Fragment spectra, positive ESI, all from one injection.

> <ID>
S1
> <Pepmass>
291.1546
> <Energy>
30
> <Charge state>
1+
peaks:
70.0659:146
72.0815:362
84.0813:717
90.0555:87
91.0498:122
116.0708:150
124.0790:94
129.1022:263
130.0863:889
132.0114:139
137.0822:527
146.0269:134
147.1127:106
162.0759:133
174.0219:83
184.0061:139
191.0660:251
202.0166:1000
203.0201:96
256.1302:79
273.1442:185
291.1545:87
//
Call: Tentative composition C12H23N2O6+. RT = 8.9 min.
Peak assignments: 70.0659 = C4H8N+; 72.0815 = C4H10N+; 84.0813 = C5H10N+; 90.0555 = C3H8NO2+; 91.0498 = C2H7N2O2+; 116.0708 = C5H10NO2+; 129.1022 = C6H13N2O+; 130.0863 = C6H12NO2+; 147.1127 = C6H15N2O2+; 162.0759 = C6H12NO4+; 191.0660 = C6H11N2O5+; 273.1442 = C12H21N2O5+; 291.1545 = precursor

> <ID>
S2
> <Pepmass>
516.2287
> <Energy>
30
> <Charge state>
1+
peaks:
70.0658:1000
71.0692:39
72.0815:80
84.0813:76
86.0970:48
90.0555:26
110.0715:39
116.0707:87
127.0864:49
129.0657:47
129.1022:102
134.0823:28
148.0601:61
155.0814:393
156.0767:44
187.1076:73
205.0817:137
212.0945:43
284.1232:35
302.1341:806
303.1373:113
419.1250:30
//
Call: Low-mass fragments fit 155.0814 C7H11N2O2+, 129.1022 C6H13N2O+, 116.0707 C5H10NO2+, 84.0813 C5H10N+, 72.0815 C4H10N+, 70.0658 C4H8N+. RT = 9.1 min

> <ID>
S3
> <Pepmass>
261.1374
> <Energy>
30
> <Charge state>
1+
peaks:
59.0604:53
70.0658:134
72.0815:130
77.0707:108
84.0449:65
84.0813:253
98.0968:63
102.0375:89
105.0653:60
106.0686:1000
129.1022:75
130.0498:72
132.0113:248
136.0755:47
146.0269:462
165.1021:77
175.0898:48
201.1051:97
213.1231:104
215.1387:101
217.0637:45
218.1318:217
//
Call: Ranked ion formulas (unconfirmed): C10H21N4O2S+ 0.78. If right, neutral C10H20N4O2S, [M+H]+. Under C10H21N4O2S+: assigned ions: 218.1318 C9H20N3OS+, 201.1051 C9H17N2OS+, 175.0898 C7H15N2OS+, 165.1021 C9H13N2O+, 146.0269 C5H8NO2S+, 136.0755 C8H10NO+, 132.0113 C4H6NO2S+, 129.1022 C6H13N2O+, 106.0686 C4H12NS+, 105.0653 C3H9N2O2+, 102.0375 C4H8NS+, 98.0968 C6H12N+, 84.0813 C5H10N+, 84.0449 C4H6NO+, 77.0707 C2H9N2O+, 72.0815 C4H10N+, 70.0658 C4H8N+, 59.0604 C2H7N2+. Neutral losses: HNCO to 218.1318. RT = 9.0 min

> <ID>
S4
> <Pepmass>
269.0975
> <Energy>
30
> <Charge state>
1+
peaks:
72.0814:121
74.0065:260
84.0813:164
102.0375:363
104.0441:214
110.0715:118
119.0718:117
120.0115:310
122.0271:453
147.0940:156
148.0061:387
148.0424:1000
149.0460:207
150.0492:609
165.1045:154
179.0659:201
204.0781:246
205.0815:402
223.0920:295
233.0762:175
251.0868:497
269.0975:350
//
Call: Neutral losses: H2O to 251.0868, CH2O2 + H2O to 205.0815. Low-mass fragments fit 110.0715 C5H8N3+, 84.0813 C5H10N+, 72.0814 C4H10N+. The spectrum may be mixed. RT = 9.1 min

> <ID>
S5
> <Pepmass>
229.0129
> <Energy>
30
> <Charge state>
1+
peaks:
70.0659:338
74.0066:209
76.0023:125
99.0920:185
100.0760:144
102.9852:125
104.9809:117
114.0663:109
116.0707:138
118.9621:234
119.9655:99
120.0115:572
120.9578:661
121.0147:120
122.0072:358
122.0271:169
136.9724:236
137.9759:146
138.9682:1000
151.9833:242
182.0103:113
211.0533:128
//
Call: No annotation. The spectrum may be mixed. RT = 9.0 min

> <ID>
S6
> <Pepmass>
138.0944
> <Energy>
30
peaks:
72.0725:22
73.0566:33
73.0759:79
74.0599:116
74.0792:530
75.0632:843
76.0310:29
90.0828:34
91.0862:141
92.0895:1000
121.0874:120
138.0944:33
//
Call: Neutral losses: CH2O2 to 92.0895, CH2O2 + H2O to 74.0792. RT = 9.1 min

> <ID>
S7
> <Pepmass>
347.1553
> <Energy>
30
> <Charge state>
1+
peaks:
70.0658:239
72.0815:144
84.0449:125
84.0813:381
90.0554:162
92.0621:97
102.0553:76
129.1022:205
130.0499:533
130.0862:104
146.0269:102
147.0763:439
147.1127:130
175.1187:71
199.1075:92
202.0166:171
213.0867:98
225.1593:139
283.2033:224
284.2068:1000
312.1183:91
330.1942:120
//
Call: Low-mass fragments fit 147.1127 C6H15N2O2+, 147.0763 C5H11N2O3+, 130.0862 C6H12NO2+, 130.0499 C5H8NO3+, 129.1022 C6H13N2O+, 102.0553 C4H8NO2+, 90.0554 C3H8NO2+, 84.0813 C5H10N+, 84.0449 C4H6NO+, 72.0815 C4H10N+, 70.0658 C4H8N+. RT = 9.0 min

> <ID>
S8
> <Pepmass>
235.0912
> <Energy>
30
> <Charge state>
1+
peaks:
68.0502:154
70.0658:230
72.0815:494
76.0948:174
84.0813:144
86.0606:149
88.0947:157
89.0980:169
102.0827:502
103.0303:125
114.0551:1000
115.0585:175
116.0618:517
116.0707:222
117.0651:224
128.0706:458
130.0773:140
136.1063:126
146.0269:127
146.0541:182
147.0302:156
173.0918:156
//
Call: Low-mass fragments fit 173.0918 C7H13N2O3+, 128.0706 C6H10NO2+, 116.0707 C5H10NO2+, 114.0551 C5H8NO2+, 86.0606 C4H8NO+, 84.0813 C5H10N+, 72.0815 C4H10N+, 70.0658 C4H8N+. RT = 9.1 min

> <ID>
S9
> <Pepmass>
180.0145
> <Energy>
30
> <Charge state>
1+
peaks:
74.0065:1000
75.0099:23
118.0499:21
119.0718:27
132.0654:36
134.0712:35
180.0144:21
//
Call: Ranked ion formulas (unconfirmed): C5H10NO2S2+ 0.40. RT = 9.0 min

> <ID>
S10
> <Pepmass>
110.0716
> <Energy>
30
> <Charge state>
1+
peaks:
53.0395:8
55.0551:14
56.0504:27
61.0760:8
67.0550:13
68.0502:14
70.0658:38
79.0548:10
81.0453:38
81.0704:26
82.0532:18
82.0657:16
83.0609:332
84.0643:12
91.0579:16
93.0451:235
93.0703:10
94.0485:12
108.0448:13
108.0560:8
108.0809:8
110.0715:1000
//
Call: C5H8N3+; most likely C5H7N3 as [M+H]+. No structure assigned. RT = 9.0 min.
Possible structures for C5H7N3 [M+H]+ (probability): 2-(1H-imidazol-5-yl)ethenamine, NC=Cc1cnc[nH]1 0.07; 3,4-diaminopyridine, N=c1cc[nH]cc1N 0.04; other 0.89
Peak assignments: 55.0551 = C4H7+; 56.0504 = C3H6N+; 68.0502 = C4H6N+; 70.0658 = C4H8N+; 81.0453 = C4H5N2+; 83.0609 = C4H7N2+; 93.0451 = C5H5N2+; 110.0715 = precursor

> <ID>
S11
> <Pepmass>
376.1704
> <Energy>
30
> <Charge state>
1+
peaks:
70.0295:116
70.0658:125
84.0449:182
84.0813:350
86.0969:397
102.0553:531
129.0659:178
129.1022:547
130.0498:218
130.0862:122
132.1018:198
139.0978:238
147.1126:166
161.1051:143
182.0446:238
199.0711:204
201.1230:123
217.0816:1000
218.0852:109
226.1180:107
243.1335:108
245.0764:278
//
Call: Tentatively Asp-Glu-Leu, CC(C)CC(NC(=O)C(CCC(=O)O)NC(=O)C(N)CC(=O)O)C(=O)O or a related isomer (C15H25N3O8, [M+H]+). RT = 9.1 min.
Possible structures for C15H25N3O8 [M+H]+ (probability): Asp-Glu-Ile, CCC(C)C(NC(=O)C(CCC(=O)O)NC(=O)C(N)CC(=O)O)C(=O)O 0.09; Asp-Glu-Leu, CC(C)CC(NC(=O)C(CCC(=O)O)NC(=O)C(N)CC(=O)O)C(=O)O 0.08; other 0.83
Peak assignments: 70.0295 = C3H4NO+; 70.0658 = C4H8N+; 84.0449 = C4H6NO+; 84.0813 = C5H10N+; 86.0969 = C5H12N+; 102.0553 = C4H8NO2+; 129.0659 = C5H9N2O2+; 129.1022 = C6H13N2O+; 130.0498 = C5H8NO3+; 130.0862 = C6H12NO2+; 132.1018 = C6H14NO2+; 147.1126 = C6H15N2O2+; 182.0446 = C8H8NO4+; 199.0711 = C8H11N2O4+; 201.1230 = C9H17N2O3+; 217.0816 = C8H13N2O5+; 226.1180 = C10H16N3O3+; 243.1335 = C11H19N2O4+; 245.0764 = C9H13N2O6+

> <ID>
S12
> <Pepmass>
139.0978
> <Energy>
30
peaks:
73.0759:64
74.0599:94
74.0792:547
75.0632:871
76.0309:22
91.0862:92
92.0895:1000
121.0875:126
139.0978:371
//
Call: Neutral losses: H2O to 121.0875. Low-mass fragments fit 74.0599 C3H8NO+. RT = 9.1 min

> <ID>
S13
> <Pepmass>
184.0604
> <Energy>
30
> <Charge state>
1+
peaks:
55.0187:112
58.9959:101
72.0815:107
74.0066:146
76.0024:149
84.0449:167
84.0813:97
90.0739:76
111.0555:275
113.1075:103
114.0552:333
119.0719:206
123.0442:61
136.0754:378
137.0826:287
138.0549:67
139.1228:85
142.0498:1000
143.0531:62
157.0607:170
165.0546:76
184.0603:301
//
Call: Tentative composition C8H10NO4+. RT = 8.9 min

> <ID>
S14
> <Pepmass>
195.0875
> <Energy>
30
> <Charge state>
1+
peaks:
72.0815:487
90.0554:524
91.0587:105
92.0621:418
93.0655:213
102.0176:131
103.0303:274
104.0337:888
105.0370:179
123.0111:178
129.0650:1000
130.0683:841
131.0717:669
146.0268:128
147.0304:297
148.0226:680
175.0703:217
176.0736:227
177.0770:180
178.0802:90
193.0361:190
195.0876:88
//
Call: Neutral losses: H2O to 177.0770, CH2O2 + H2O to 131.0717. Low-mass fragments fit 90.0554 C3H8NO2+, 72.0815 C4H10N+. RT = 9.0 min

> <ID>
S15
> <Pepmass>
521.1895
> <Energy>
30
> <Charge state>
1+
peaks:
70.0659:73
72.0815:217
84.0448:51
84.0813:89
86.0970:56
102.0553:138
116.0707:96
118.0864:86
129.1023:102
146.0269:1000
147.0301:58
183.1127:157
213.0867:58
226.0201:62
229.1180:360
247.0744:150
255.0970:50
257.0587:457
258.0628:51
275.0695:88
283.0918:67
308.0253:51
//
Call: Low-mass fragments fit 129.1023 C6H13N2O+, 118.0864 C5H12NO2+, 116.0707 C5H10NO2+, 102.0553 C4H8NO2+, 86.0970 C5H12N+, 84.0813 C5H10N+, 84.0448 C4H6NO+, 72.0815 C4H10N+, 70.0659 C4H8N+. RT = 8.9 min

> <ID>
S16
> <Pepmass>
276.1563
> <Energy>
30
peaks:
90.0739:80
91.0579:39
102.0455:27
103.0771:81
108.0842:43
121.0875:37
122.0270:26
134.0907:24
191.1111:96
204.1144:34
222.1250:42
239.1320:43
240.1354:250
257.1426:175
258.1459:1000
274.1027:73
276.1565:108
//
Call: Ranked ion formulas (unconfirmed): C14H23NNaO3+ 0.16. Neutral losses: H2O to 258.1459, 2 H2O to 240.1354. RT = 9.1 min

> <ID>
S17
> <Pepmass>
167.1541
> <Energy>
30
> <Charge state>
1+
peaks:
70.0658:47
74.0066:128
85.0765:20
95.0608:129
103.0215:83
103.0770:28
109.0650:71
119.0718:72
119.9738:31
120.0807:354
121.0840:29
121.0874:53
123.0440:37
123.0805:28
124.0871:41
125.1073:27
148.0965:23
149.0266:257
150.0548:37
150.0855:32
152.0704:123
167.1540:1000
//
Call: Tentative composition C10H19N2+. This spectrum alone may not be enough to confirm it. RT = 9.1 min

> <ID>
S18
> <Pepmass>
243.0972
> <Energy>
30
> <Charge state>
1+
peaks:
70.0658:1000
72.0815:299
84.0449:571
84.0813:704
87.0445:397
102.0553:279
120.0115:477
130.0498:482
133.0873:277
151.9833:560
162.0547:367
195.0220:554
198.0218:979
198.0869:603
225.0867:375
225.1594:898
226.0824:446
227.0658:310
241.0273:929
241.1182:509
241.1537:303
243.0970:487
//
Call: Tentative composition C10H15N2O5+. The spectrum may be mixed. RT = 9.1 min

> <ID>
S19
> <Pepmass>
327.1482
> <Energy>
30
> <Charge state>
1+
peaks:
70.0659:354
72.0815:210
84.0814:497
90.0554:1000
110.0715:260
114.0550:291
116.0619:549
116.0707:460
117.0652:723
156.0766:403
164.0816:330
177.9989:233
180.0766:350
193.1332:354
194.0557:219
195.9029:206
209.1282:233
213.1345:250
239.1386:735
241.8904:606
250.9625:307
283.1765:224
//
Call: Low-mass fragments fit 156.0766 C6H10N3O2+, 116.0707 C5H10NO2+, 114.0550 C5H8NO2+, 110.0715 C5H8N3+, 90.0554 C3H8NO2+, 84.0814 C5H10N+, 72.0815 C4H10N+. The spectrum may be mixed. RT = 9.0 min

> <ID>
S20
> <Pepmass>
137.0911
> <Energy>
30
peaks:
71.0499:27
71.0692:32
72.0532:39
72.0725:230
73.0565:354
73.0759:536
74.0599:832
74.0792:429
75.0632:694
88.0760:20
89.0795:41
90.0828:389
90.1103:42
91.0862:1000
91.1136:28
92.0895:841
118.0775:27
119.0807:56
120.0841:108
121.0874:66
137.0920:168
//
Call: Neutral losses: CH2O2 to 91.0862, CH2O2 + H2O to 73.0759. Low-mass fragments fit 91.0862 C3H11N2O+, 74.0599 C3H8NO+, 73.0759 C3H9N2+. RT = 9.1 min

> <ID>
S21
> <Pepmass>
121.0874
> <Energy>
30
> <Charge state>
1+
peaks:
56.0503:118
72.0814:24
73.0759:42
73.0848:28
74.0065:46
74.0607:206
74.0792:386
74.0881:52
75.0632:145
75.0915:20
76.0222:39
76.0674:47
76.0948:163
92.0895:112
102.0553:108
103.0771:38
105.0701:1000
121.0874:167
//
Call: Low-mass fragments fit 105.0701 C8H9+. RT = 9.0 min

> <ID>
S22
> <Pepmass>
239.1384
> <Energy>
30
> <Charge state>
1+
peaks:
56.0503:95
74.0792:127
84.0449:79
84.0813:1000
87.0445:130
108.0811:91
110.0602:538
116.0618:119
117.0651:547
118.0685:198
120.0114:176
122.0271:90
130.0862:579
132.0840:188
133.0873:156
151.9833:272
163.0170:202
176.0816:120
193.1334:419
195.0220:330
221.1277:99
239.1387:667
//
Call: Tentative composition C12H19N2O3+. RT = 9.1 min.
Peak assignments: 56.0503 = C3H6N+; 84.0449 = C4H6NO+; 84.0813 = C5H10N+; 87.0445 = C4H7O2+; 108.0811 = C7H10N+; 110.0602 = C6H8NO+; 116.0618 = C9H8+•; 117.0651 = C4H9N2O2+; 130.0862 = C6H12NO2+; 193.1334 = C11H17N2O+; 239.1387 = precursor

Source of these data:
Organism: Mus musculus gut microbiota
MS platform: Thermo Q Exactive Orbitrap
Dose: 4 g/L
Method: HILIC positive mode
Treatment: 13C-inulin
Time: 24 h
Material: culture medium of fecal microbiota
Sample: chromatography: HILIC; SeQuant ZIC-HILIC (150 x 2.1mm, 5um)
Title: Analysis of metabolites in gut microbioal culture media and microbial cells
